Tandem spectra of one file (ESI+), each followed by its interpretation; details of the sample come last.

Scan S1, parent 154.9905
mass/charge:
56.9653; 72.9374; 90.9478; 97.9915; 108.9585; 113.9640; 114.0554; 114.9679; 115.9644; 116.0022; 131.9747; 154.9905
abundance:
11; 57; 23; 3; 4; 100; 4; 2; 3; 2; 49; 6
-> Likely inorganic or metal-containing ion. Estimated probability 0.80. Retention time: 0.1 min.

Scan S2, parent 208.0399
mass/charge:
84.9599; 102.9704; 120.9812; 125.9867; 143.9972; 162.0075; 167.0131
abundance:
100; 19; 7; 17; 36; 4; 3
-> Reads as calcium adduct ion (CaC7H10N3O2+). Estimated probability 0.80. Retention time: 0.2 min.

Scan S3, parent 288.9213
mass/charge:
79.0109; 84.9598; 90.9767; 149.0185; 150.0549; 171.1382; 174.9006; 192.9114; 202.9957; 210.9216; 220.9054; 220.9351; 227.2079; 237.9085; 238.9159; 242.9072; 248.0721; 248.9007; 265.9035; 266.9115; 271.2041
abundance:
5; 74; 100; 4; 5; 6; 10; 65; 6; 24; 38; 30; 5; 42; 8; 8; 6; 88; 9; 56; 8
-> Likely inorganic or metal-containing ion. Estimated probability 0.80. Retention time: 0.2 min.

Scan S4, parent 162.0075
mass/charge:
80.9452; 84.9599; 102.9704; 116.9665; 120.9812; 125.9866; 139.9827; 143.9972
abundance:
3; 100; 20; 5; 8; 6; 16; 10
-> Likely inorganic or metal-containing ion. Estimated probability 0.80. Retention time: 0.2 min.

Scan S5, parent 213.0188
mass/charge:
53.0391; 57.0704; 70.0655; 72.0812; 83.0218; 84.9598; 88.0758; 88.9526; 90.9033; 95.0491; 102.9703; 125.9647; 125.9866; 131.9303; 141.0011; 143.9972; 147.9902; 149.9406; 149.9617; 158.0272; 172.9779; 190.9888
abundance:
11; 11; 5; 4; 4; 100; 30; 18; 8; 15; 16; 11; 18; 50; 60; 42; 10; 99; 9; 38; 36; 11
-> Likely inorganic or metal-containing ion. Estimated probability 0.80. Retention time: 0.2 min.

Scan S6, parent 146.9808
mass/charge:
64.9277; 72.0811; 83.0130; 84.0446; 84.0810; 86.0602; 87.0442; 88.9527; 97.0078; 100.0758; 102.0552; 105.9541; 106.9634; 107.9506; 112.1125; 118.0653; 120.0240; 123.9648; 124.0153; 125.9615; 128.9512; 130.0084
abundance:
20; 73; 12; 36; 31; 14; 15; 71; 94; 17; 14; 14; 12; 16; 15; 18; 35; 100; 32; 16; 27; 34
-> Unknown. Retention time: 0.2 min.

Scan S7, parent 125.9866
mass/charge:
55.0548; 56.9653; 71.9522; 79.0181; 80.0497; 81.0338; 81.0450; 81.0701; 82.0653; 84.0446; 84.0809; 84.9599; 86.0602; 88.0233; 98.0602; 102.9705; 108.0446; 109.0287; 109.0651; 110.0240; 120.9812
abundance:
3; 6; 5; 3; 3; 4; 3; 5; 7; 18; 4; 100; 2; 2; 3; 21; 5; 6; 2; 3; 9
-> Reads as calcium adduct ion (CaC3H4NO2+). Estimated probability 0.65. Retention time: 0.2 min.

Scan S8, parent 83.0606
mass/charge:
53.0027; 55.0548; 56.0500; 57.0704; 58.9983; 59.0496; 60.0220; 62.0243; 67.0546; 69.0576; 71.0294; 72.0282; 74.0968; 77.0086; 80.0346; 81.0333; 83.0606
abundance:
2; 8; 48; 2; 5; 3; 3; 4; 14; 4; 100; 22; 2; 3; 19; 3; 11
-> The ion is C4H7N2+. This scan alone may not settle the call. Much of the strong signal is not assigned to this ion. Retention time: 0.2 min.

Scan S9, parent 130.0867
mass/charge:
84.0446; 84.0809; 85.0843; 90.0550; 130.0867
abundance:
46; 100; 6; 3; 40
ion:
C4H6NO+ (C2H6O lost); C5H10N+ (CH2O2 lost); -; -; C6H12NO2+ (precursor)
-> [M+H]+ of C6H11NO2; best candidate, uncertain: Pipecolic acid, O=C(O)C1CCCCN1. Estimated probability 0.70. Retention time: 0.2 min.
Candidates for C6H11NO2 [M+H]+, with the chance of each: Pipecolic acid, O=C(O)C1CCCCN1 (0.70); other (0.30)

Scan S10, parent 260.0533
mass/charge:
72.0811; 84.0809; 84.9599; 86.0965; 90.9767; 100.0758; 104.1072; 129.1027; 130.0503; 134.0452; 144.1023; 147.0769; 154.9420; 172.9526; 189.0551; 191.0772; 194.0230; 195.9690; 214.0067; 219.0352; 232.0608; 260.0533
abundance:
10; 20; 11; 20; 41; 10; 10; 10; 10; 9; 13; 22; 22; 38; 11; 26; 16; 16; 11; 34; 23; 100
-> Ion formula probably C6H15NO8P+. This spectrum alone may not be enough to confirm it. Much of the strong signal is not assigned to this ion. Retention time: 0.3 min.

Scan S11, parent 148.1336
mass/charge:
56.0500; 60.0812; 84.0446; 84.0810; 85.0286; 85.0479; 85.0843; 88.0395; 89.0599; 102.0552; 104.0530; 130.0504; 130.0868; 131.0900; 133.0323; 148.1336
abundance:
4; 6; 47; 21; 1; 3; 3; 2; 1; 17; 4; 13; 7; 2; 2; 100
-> Ion formula probably C7H18NO2+. This spectrum alone may not be enough to confirm it. Retention time: 0.3 min.

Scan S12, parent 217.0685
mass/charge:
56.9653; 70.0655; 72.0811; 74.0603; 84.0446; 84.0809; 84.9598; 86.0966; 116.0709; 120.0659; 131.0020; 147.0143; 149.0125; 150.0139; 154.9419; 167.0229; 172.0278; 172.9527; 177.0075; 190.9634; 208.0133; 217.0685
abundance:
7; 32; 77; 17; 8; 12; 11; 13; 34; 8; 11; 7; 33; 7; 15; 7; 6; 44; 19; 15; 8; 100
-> Small ions: 84.0446 C4H6NO+, 74.0603 C3H8NO+, 70.0655 C4H8N+. Possible markers: 70.0655 (proline immonium). Retention time: 0.3 min.

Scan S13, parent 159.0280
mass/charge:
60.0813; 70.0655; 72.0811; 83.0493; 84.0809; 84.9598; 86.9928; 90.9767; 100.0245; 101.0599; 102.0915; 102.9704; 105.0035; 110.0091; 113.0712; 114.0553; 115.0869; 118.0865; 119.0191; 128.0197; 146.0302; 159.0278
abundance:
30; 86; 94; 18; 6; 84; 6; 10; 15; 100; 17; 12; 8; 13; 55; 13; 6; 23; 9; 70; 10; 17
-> Ion formula probably C5H4N4NaO+. Another ion of the same compound would help confirm this. Much of the strong signal is not assigned to this ion. Retention time: 0.3 min.

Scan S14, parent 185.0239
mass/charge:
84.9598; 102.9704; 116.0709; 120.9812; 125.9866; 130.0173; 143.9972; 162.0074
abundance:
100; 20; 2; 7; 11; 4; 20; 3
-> Reads as calcium adduct ion (CaC5H9N2O3+). Estimated probability 0.93. Retention time: 0.3 min.

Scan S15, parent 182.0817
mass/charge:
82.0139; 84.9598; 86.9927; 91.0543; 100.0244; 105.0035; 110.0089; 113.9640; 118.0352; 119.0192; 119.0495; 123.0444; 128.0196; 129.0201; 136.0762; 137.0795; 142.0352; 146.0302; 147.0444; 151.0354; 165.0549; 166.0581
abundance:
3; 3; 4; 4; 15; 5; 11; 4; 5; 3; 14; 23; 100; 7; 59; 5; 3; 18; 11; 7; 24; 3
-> Likely Tyrosine, NC(Cc1ccc(O)cc1)C(=O)O (C9H11NO3, [M+H]+). Much of the strong signal is not assigned to this ion. Retention time: 0.3 min.

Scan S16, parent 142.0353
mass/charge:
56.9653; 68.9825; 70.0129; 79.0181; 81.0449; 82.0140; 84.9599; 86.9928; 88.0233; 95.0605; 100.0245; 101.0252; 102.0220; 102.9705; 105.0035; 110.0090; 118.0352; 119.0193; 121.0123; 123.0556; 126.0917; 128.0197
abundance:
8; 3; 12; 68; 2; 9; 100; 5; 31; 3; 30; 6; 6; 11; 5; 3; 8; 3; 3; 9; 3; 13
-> Neutral losses: C2H2O to 100.0245. Retention time: 0.3 min.

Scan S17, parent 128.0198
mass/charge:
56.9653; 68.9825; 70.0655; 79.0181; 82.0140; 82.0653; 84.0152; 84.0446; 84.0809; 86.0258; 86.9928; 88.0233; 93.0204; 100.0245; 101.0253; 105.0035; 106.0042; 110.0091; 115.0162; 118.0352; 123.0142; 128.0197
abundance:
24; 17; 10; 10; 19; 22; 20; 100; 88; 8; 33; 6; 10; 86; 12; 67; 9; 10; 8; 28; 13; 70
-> Reads as magnesium adduct ion (MgC3H6NO3+). Estimated probability 0.86. Retention time: 0.3 min.

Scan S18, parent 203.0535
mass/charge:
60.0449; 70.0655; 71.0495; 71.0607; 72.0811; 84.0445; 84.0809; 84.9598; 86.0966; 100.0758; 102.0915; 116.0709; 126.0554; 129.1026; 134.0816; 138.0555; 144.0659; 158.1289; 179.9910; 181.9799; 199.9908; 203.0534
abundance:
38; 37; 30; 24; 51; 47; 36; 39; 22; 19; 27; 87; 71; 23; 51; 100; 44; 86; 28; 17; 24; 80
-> Small ions: 138.0555 C7H8NO2+, 126.0554 C6H8NO2+, 84.0445 C4H6NO+, 71.0607 C3H7N2+, 71.0495 C4H7O+, 60.0449 C2H6NO+. Possible markers: 84.0445 (glutamate or glutamine fragment). Retention time: 0.3 min.

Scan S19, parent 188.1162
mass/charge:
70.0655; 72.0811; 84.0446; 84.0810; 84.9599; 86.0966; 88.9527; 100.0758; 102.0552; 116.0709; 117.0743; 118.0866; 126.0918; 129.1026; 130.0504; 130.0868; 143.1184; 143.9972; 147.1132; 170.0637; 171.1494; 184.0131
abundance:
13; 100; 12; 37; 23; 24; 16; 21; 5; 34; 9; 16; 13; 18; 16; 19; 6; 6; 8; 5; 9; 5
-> Small ions: 147.1132 C6H15N2O2+, 143.1184 C7H15N2O+, 130.0868 C6H12NO2+, 130.0504 C5H8NO3+, 129.1026 C6H13N2O+, 126.0918 C7H12NO+, 118.0866 C5H12NO2+, 116.0709 C5H10NO2+, 86.0966 C5H12N+, 84.0810 C5H10N+, 72.0811 C4H10N+, 70.0655 C4H8N+. Possible markers: 86.0966 (leucine or isoleucine immonium), 84.0810 (lysine or pipecolate immonium). Retention time: 0.3 min.

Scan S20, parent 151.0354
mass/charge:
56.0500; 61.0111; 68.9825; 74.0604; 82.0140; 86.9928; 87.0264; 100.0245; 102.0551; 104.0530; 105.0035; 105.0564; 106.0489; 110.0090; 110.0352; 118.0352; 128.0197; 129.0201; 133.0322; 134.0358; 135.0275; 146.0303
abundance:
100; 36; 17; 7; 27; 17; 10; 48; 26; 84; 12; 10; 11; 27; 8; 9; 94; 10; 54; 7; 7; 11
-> Reads as magnesium adduct ion (MgC5H7N2O2+). This scan alone may not settle the call. Estimated probability 0.77. Retention time: 0.3 min.

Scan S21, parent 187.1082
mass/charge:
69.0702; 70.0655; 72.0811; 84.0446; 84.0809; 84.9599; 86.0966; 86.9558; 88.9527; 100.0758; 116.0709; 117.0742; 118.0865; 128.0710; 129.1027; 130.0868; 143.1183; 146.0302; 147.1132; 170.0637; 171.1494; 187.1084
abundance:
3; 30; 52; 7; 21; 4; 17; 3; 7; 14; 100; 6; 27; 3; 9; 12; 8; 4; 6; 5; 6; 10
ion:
-; C4H8N+ (C4H7NO3 lost); C4H10N+ (C4H5NO3 lost); C4H6NO+ (C4H9NO2 lost); C5H10N+ (C3H5NO3 lost); -; C5H12N+ (C3H3NO3 lost); -; -; C5H10NO+ (C3H5NO2 lost); C5H10NO2+ (C3H5NO lost); -; C5H12NO2+ (C3H3NO lost); -; C6H13N2O+ (C2H2O2 lost); C6H12NO2+ (C2H3NO lost); C7H15N2O+ (CO2 lost); -; -; -; -; C8H15N2O3+ (precursor)
-> [M+H]+ of C8H14N2O3; probably Alanyl-proline, CC(N)C(=O)N1CCCC1C(=O)O or a near isomer. Estimated probability 0.72. Retention time: 0.3 min.
Candidates for C8H14N2O3 [M+H]+, with the chance of each: Alanyl-proline, CC(N)C(=O)N1CCCC1C(=O)O (0.72); other (0.28)

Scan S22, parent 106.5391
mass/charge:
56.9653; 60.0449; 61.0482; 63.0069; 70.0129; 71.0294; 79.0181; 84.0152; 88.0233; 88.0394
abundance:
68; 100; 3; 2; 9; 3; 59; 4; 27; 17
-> No confident match or formula. Retention time: 0.4 min.

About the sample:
Species: Mus musculus
MS platform: Q-Exactive
Material: feces
Dataset: assorted dataset
Accession: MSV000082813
